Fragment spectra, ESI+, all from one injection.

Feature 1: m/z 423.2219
(86.0964 0.036) C5H12N+ / (178.9340 0.017) / (265.1521 0.110) C12H22N2NaO3+ (loss of C6H10N2O3) / (379.1945 0.424) C16H28N4NaO5+ (loss of C2H4O) / (405.2096 0.033) C18H30N4NaO5+ (loss of H2O) / (423.2207 1.000) precursor.
Annotation: C18H32N4NaO6+; most likely C18H32N4O6 as [M+Na]+. No structure assigned. (p = 0.78). It comes off at 2.7 min.

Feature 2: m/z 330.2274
(86.0965 1.000) C5H12N+ / (146.1175 0.385) C7H16NO2+ (loss of C10H16O3) / (157.1338 0.398) / (158.0600 0.081) C10H8NO+ (loss of C7H24O4) / (185.1287 0.108) / (209.1169 0.125) / (217.1535 0.060) / (267.1600 0.265) / (284.9828 0.040).
Annotation: Ion formula C17H32NO5+; adduct and structure open. A better scan would help confirm this. (p = 0.97). It comes off at 3.2 min.

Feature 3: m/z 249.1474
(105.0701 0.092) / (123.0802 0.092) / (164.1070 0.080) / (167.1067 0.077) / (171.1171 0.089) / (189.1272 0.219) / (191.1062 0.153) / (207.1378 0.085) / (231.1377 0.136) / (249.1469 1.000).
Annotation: Neutral losses: H2O to 231.1377, C2H2O to 207.1378, C2H4O2 to 189.1272. Fragments with one fitting formula: 171.1171 C13H15+, 167.1067 C10H15O2+, 123.0802 C8H11O+, 105.0701 C8H9+. It comes off at 3.2 min.

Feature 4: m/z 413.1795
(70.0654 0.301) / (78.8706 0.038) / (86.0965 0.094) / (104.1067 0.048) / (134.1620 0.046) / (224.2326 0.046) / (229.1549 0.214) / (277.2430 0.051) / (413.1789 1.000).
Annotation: Fragments with one fitting formula: 104.1067 C5H14NO+, 86.0965 C5H12N+, 70.0654 C4H8N+. It comes off at 2.8 min.

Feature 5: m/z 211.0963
(56.9652 0.047) / (81.0335 0.070) C5H5O+ (loss of C6H10O3) / (81.0697 0.046) C6H9+ (loss of C5H6O4) / (91.0542 0.059) C7H7+ (loss of C4H8O4) / (95.0490 0.109) C6H7O+ (loss of C5H8O3) / (105.0335 0.870) C7H5O+ benzoyl / (149.0597 1.000) C9H9O2+ (loss of C2H6O2) / (193.1220 0.087) / (203.0296 0.062).
Annotation: [M+H]+ of C11H14O4, probably 2-(2-Hydroxyethoxy)ethyl benzoate, O=C(OCCOCCO)c1ccccc1. (p = 0.73). It comes off at 3.4 min.
Possible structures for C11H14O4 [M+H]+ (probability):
2-(2-Hydroxyethoxy)ethyl benzoate, O=C(OCCOCCO)c1ccccc1: 0.73
other: 0.27

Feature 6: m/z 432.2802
(87.0440 0.053) C4H7O2+ / (89.0597 1.000) C4H9O2+ / (133.0857 0.605) / (177.1120 0.144) C8H17O4+ / (415.2527 0.080) C18H39O10+ (loss of NH3).
Annotation: [M+NH4]+ of C18H38O10, probably Nonaethylene glycol, OCCOCCOCCOCCOCCOCCOCCOCCOCCO. (p = 0.88). It comes off at 2.6 min.
Possible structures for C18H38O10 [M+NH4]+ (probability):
Nonaethylene glycol, OCCOCCOCCOCCOCCOCCOCCOCCOCCO: 0.88
other: 0.12

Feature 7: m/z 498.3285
(70.0654 0.767) C4H8N+ / (86.0964 0.156) C5H12N+ / (141.1024 0.068) C7H13N2O+ / (146.1176 0.049) C7H16NO2+ / (157.1329 0.059) C8H17N2O+ / (169.0969 0.067) C8H13N2O2+ / (185.1282 0.156) C9H17N2O2+ / (243.1703 1.000) C12H23N2O3+ / (256.1655 0.049) C12H22N3O3+ / (314.2059 0.110).
Annotation: C24H44N5O6+; most likely C24H43N5O6 as [M+H]+. No structure assigned. A better scan would help confirm this. (p = 0.90). It comes off at 3.3 min.

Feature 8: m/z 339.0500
(285.0391 1.000) C15H9O6+ (loss of C3H2O) / (303.0496 0.405) / (339.0497 0.182) precursor.
Annotation: Ion formula probably C18H11O7+. (p = 0.89). It comes off at 3.3 min.

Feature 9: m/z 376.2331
(58.0656 0.053) C3H8N+ / (95.0856 0.083) C7H11+ / (144.1020 0.092) C7H14NO2+ / (236.1493 1.000) C10H22NO5+ (loss of C8H12O2) / (358.2224 0.284) C18H32NO6+ (loss of H2O) / (376.2340 0.750) precursor.
Annotation: A weak lead: LDGTS 8:1;O, C18H33NO7, [M+H]+. (p = 0.65). It comes off at 2.5 min.

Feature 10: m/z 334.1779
(81.0699 0.052) C6H9+ / (120.0574 1.000) C5H11ClN+ / (123.1167 0.184) C9H15+ / (215.1278 0.098) C11H19O4+ (loss of C5H10ClN) / (334.1782 0.126) precursor.
Annotation: C16H29ClNO4+; most likely C16H28ClNO4 as [M+H]+. No structure assigned. (p = 0.77). It comes off at 2.7 min.
Possible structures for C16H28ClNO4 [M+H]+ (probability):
CC1(C)CC(OC(=O)CCCC(=O)O)CC(C)(C)N1CCCl (in silico): 0.14
other: 0.86

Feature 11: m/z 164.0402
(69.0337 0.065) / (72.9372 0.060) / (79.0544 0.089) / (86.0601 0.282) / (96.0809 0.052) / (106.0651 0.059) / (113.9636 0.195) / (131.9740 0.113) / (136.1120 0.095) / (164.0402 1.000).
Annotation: No confident match or formula. It comes off at 2.9 min.

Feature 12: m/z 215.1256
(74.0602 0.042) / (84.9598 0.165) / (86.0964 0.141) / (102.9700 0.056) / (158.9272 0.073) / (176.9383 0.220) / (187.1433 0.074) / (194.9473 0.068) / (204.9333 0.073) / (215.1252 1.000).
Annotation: Likely inorganic or metal-containing ion. A better scan would help confirm this. (p = 0.78). It comes off at 2.0 min.

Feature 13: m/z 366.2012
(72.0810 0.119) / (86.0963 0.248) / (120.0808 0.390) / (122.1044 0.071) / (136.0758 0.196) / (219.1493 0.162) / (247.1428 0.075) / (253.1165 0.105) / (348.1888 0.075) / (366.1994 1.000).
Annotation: Ranked ion formulas (unconfirmed): C18H28N3O5+ (score 0.24, explains 61%). Fragments with one fitting formula: 136.0758 C8H10NO+, 120.0808 C8H10N+, 86.0963 C5H12N+, 72.0810 C4H10N+. It comes off at 2.3 min.

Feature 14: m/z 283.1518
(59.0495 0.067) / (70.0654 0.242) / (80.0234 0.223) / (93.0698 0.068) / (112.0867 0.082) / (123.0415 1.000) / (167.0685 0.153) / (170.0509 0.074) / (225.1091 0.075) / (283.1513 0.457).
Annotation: Fragments with one fitting formula: 112.0867 C5H10N3+, 93.0698 C7H9+, 70.0654 C4H8N+, 59.0495 C3H7O+. It comes off at 3.0 min.

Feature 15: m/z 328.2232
(70.0654 0.966) C4H8N+ / (72.0810 0.191) C4H10N+ / (132.1021 0.054) C6H14NO2+ (loss of C10H16N2O2) / (169.1327 0.219) C9H17N2O+ (loss of C7H13NO3) / (197.1281 0.160) C10H17N2O2+ (loss of C6H13NO2) / (229.1545 1.000) C11H21N2O3+ (loss of C5H9NO) / (328.2210 0.135) precursor.
Annotation: [M+H]+ of C16H29N3O4; a weak lead is Diprotin B, CC(C)CC(NC(=O)C1CCCN1C(=O)C(N)C(C)C)C(=O)O or something close to it. Likely class: Carboxylic acids and derivatives. (p = 0.52). It comes off at 2.6 min.
Possible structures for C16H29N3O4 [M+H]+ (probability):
Diprotin B, CC(C)CC(NC(=O)C1CCCN1C(=O)C(N)C(C)C)C(=O)O: 0.30
CCC(C)C(NC(=O)C1CCCN1C(=O)C(N)C(C)C)C(=O)O: 0.11
other: 0.59

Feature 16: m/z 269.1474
(70.0655 0.064) C4H8N+ (loss of C7H14NNaO4) / (75.8966 0.059) / (168.0993 0.536) C7H15NNaO2+ (loss of C4H7NO2) / (225.1201 0.532) C9H18N2NaO3+ (loss of C2H4O) / (246.7401 0.079) / (261.8844 0.072) / (269.1472 1.000) precursor.
Annotation: C11H22N2NaO4+; most likely C11H22N2O4 as [M+Na]+. No structure assigned. Likely class: Carboxylic acids and derivatives. (p = 0.77). It comes off at 2.2 min.

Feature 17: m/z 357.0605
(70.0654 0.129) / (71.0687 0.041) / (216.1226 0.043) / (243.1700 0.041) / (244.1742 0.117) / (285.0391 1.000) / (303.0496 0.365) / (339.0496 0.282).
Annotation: Ranked ion formulas (unconfirmed): C10H19N2O8P2+ (score 0.60, explains 72%). Top candidate: [M+H]+ of C10H18N2O8P2. Assuming C10H19N2O8P2+: main product ions: 339.0496 C10H17N2O7P2+, 303.0496 C7H17N2O7P2+, 285.0391 C7H15N2O6P2+, 70.0654 C4H8N+. Neutral losses: H2O to 339.0496. It comes off at 3.3 min.

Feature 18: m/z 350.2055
(52.0690 0.061) / (84.8999 0.059) / (86.0965 0.268) C5H12N+ / (120.0808 0.318) C8H10N+ / (188.8015 0.071) / (233.1655 0.102) C14H21N2O+ (loss of C2H8NNaO3) / (317.8492 0.069) / (350.2059 1.000) precursor.
Annotation: [M+Na]+ of C16H29N3O4; a weak lead is Diprotin B, CC(C)CC(NC(=O)C1CCCN1C(=O)C(N)C(C)C)C(=O)O or something close to it. This ion alone may not settle the call. (p = 0.52). It comes off at 2.6 min.

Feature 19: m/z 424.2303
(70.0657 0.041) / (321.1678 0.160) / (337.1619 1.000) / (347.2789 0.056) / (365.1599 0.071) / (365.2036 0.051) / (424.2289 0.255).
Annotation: Ranked ion formulas (unconfirmed): C26H34NO2S+ (score 0.50, explains 60%). Top candidate: [M+H]+ of C26H33NO2S. Assuming C26H34NO2S+: assigned ions: 337.1619 C22H25OS+, 321.1678 C22H25S+, 70.0657 C4H8N+. It comes off at 3.2 min.

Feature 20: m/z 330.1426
(70.0653 0.083) C4H8N+ / (72.0808 0.081) C4H10N+ / (76.0759 0.099) C3H10NO+ / (81.0700 0.085) C6H9+ / (84.0809 0.071) C5H10N+ / (115.0389 0.043) C5H7O3+ / (116.1069 1.000) C6H14NO+ / (123.1166 0.236) C9H15+ / (171.1490 0.048) C9H19N2O+ (loss of C6H2NNaO3) / (330.1420 0.343) precursor.
Annotation: C15H21N3NaO4+; most likely C15H21N3O4 as [M+Na]+. No structure assigned. This ion alone may not settle the call. (p = 0.73). It comes off at 2.6 min.

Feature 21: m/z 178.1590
(58.0655 0.053) C3H8N+ (loss of C9H12) / (86.0600 0.023) / (91.0543 0.029) C7H7+ (loss of C5H13N) / (119.0491 0.070) / (119.0855 0.044) C9H11+ (loss of C3H9N) / (121.1012 0.040) / (122.0963 0.229) C8H12N+ (loss of C4H8) / (160.0393 0.026) / (161.1326 0.023) C12H17+ (loss of NH3) / (178.1590 1.000) precursor.
Annotation: C12H20N+; most likely C12H19N as [M+H]+. No structure assigned. (p = 0.79). It comes off at 2.9 min.

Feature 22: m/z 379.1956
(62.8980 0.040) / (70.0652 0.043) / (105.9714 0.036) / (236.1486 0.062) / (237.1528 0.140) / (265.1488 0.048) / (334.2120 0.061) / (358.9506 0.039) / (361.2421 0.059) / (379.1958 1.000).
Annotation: Ion formula C16H28N4NaO5+; adduct and structure open. This ion alone may not settle the call. It comes off at 2.5 min.

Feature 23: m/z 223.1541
(72.0810 0.052) / (73.0650 1.000) C4H9O+ (loss of C6H14O4) / (89.0596 0.953) C4H9O2+ (loss of C6H14O3) / (107.0700 0.059) C4H11O3+ (loss of C6H12O2) / (117.0908 0.650) C6H13O2+ (loss of C4H10O3) / (133.0858 0.227) / (138.0913 0.046) / (223.1548 0.048) precursor.
Annotation: [M+H]+ of C10H22O5, probably 3,6,9,12-Tetraoxatetradecan-1-ol, CCOCCOCCOCCOCCO. Likely class: Organooxygen compounds. (p = 0.80). It comes off at 2.2 min.
Possible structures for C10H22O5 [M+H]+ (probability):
3,6,9,12-Tetraoxatetradecan-1-ol, CCOCCOCCOCCOCCO: 0.80
other: 0.20

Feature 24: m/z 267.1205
(81.0336 0.185) C5H5O+ (loss of C7H15NaO4) / (83.0857 0.070) C6H11+ (loss of C6H9NaO5) / (91.0543 0.050) C7H7+ (loss of C5H13NaO5) / (95.0491 0.056) C6H7O+ (loss of C6H13NaO4) / (119.0855 0.054) C9H11+ (loss of C3H9NaO5) / (157.1014 0.043) / (193.0834 0.043) C9H14NaO3+ (loss of C3H6O2) / (209.0785 0.190) C9H14NaO4+ (loss of C3H6O) / (249.1099 0.045) C12H18NaO4+ (loss of H2O) / (267.1202 1.000) precursor.
Annotation: Ion formula probably C12H20NaO5+. (p = 0.53). It comes off at 3.4 min.

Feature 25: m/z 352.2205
(74.0601 0.063) C3H8NO+ / (91.1135 0.030) / (91.8653 0.050) / (120.0806 0.282) C8H10N+ / (145.0972 0.158) C6H13N2O2+ / (173.0927 0.083) / (180.1021 0.303) C10H14NO2+ (loss of C6H17N2NaO2) / (311.1455 0.035) / (352.2207 1.000) precursor.
Annotation: C16H31N3NaO4+; most likely C16H31N3O4 as [M+Na]+. No structure assigned. A better scan would help confirm this. (p = 0.89). It comes off at 2.7 min.

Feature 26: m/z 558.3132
(70.0654 0.632) C4H8N+ / (86.0964 0.262) C5H12N+ / (148.0603 0.111) C5H10NO4+ / (157.0968 0.156) C7H13N2O2+ / (185.0921 0.106) C8H13N2O3+ / (199.1794 0.322) / (227.1758 0.094) C12H23N2O2+ / (245.1130 1.000) C10H17N2O5+ / (332.1458 0.404) C13H22N3O7+ / (536.2123 0.076).
Annotation: Ion formula probably C25H44N5O9+. (p = 0.83). It comes off at 2.4 min.
Possible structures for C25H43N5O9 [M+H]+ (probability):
CCC(C)C(N)C(=O)NC(CC(C)C)C(=O)NC(CO)C(=O)N1CCCC1C(=O)NC(CCC(=O)O)C(=O)O (in silico): 0.11
other: 0.89

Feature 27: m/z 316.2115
(55.0183 0.070) C3H3O+ / (86.0964 1.000) C5H12N+ / (113.0598 0.078) C6H9O2+ / (146.1174 0.206) C7H16NO2+ (loss of C9H14O3) / (316.2116 0.368) precursor.
Annotation: C16H30NO5+; most likely C16H29NO5 as [M+H]+. No structure assigned. A better scan would help confirm this. (p = 0.82). It comes off at 3.1 min.
Possible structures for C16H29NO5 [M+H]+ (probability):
CC(C)CC(NC(=O)CCCCCCCCC(=O)O)C(=O)O (in silico): 0.08
CCC(C)C(NC(=O)CCCCCCCCC(=O)O)C(=O)O (in silico): 0.04
other: 0.88

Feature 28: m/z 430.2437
(70.0654 0.042) C4H8N+ / (81.0700 0.090) C6H9+ / (102.0914 0.059) C5H12NO+ / (115.0388 0.117) C5H7O3+ / (123.1168 0.273) C9H15+ / (159.0650 0.276) C7H11O4+ / (176.0914 0.046) C7H14NO4+ / (216.1230 1.000) C10H18NO4+ / (430.2406 0.260) precursor.
Annotation: [M+H]+ of C21H35NO8, probably COC(=O)CCC(=O)OCCN1C(C)(C)CC(OC(=O)CCC(=O)OC)CC1(C)C. Likely class: Carboxylic acids and derivatives. (p = 0.77). It comes off at 3.2 min.
Possible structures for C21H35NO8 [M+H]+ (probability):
COC(=O)CCC(=O)OCCN1C(C)(C)CC(OC(=O)CCC(=O)OC)CC1(C)C: 0.77
other: 0.23

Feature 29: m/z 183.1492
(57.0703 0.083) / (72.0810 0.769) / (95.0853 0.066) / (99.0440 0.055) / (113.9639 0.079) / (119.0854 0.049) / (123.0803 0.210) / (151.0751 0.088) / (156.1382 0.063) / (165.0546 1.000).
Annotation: Ion formula C10H19N2O+; adduct and structure open. Much of the strong signal is not assigned to this ion. It comes off at 3.4 min.

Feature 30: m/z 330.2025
(70.0654 1.000) C4H8N+ / (81.0803 0.046) / (86.0965 0.163) C5H12N+ / (111.1415 0.046) / (183.1488 0.127) C10H19N2O+ (loss of C5H9NO4) / (199.1073 0.059) C9H15N2O3+ (loss of C6H13NO2) / (211.1432 0.111) C11H19N2O2+ (loss of C4H9NO3) / (217.1181 0.640) C9H17N2O4+ (loss of C6H11NO) / (278.2449 0.049) / (330.2039 0.089) precursor.
Annotation: [M+H]+ of C15H27N3O5; a weak lead is Ile-Pro-Thr, CCC(C)C(N)C(=O)N1CCCC1C(=O)NC(C(=O)O)C(C)O or something close to it. Likely class: Carboxylic acids and derivatives. (p = 0.53). It comes off at 2.0 min.
Possible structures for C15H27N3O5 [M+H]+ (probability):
Ile-Pro-Thr, CCC(C)C(N)C(=O)N1CCCC1C(=O)NC(C(=O)O)C(C)O: 0.39
Leu-Pro-Thr, CC(C)CC(N)C(=O)N1CCCC1C(=O)NC(C(=O)O)C(C)O: 0.12
other: 0.49

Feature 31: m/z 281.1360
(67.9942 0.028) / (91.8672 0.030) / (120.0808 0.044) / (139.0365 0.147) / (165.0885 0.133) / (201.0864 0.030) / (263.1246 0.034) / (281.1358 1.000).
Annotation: Neutral losses: H2O to 263.1246. Fragments with one fitting formula: 120.0808 C8H10N+. It comes off at 2.8 min.

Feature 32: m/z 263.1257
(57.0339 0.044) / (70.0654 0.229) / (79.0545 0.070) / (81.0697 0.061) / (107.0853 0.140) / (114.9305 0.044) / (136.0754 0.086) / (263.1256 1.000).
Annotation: Fragments with one fitting formula: 107.0853 C8H11+, 81.0697 C6H9+, 79.0545 C6H7+, 70.0654 C4H8N+, 57.0339 C3H5O+. It comes off at 3.4 min.

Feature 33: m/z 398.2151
(295.1512 0.153) C14H24NaO5+ (loss of C4H9NO2) / (311.1465 1.000) C14H24NaO6+ (loss of C4H9NO) / (398.2149 0.242) precursor.
Annotation: A weak lead: LDGTS 8:1;O, C18H33NO7, [M+Na]+. This ion alone may not settle the call. (p = 0.62). It comes off at 2.5 min.

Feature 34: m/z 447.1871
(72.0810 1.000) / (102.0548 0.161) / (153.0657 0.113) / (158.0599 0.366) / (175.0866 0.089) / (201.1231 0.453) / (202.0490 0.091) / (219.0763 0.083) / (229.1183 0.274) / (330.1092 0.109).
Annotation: Ranked ion formulas (unconfirmed): C21H27N4O7+ (score 0.45, explains 92%). Fragments with one fitting formula: 153.0657 C7H9N2O2+, 102.0548 C4H8NO2+, 72.0810 C4H10N+. It comes off at 2.5 min.

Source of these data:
Source given for the study: environmental samples
Acquired on: Q Exactive
Sample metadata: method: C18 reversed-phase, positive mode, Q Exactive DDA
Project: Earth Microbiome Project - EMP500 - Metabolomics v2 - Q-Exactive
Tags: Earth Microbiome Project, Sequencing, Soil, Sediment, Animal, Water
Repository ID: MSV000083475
